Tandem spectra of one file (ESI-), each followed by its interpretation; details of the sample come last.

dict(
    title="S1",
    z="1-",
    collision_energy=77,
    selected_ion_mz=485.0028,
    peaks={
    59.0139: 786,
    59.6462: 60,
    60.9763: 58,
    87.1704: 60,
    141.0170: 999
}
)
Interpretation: Probably not a sample metabolite as such: salt cluster ion, C12H18O12Na4K-. This scan alone may not settle the call. Retention time: 546 s.

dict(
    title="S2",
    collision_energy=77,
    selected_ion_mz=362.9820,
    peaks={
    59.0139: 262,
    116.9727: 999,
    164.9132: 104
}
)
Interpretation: Probably not a sample metabolite as such: salt cluster ion, C8H12O8ClNa4-. This scan alone may not settle the call. Retention time: 545 s.

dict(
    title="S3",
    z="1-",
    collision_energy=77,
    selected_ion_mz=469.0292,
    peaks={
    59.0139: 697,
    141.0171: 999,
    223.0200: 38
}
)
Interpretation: Probably not a sample metabolite as such: salt cluster ion, C12H18O12Na5-. Retention time: 546 s.

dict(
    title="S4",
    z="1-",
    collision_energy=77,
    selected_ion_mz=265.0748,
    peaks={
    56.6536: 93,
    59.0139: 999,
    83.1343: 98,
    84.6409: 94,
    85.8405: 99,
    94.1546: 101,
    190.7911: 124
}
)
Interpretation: Ion formula C10H17O6S-; adduct and structure open. This scan alone may not settle the call. Retention time: 546 s.

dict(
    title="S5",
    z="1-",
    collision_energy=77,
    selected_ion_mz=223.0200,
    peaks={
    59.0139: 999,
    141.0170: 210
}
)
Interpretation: Probably not a sample metabolite as such: salt cluster ion, C6H9O6Na2-. Retention time: 547 s.

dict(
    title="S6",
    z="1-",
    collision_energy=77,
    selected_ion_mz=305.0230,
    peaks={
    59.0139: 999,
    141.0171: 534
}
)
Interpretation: Probably not a sample metabolite as such: salt cluster ion, C8H12O8Na3-. Retention time: 547 s.

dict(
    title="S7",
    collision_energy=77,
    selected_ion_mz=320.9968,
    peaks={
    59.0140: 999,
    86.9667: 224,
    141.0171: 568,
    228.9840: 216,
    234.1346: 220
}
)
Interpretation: Probably not a sample metabolite as such: salt cluster ion, C8H12O8Na2K-. Retention time: 547 s.

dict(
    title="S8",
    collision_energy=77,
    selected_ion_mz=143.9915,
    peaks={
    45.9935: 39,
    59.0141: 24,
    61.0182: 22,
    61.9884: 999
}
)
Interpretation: Probably not a sample metabolite as such: salt cluster ion, C2H3NO5Na-. Retention time: 545 s.

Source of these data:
Source: Escherichia coli
Mass spectrometer: Thermo Orbitrap Exploris 240
Sample metadata: time: 2 h; material: bacterial cell pellet; strain: clinical isolate; treatment: untreated growth control; sample source: E coli bacteria medium supernatant; timepoint: 2h
Data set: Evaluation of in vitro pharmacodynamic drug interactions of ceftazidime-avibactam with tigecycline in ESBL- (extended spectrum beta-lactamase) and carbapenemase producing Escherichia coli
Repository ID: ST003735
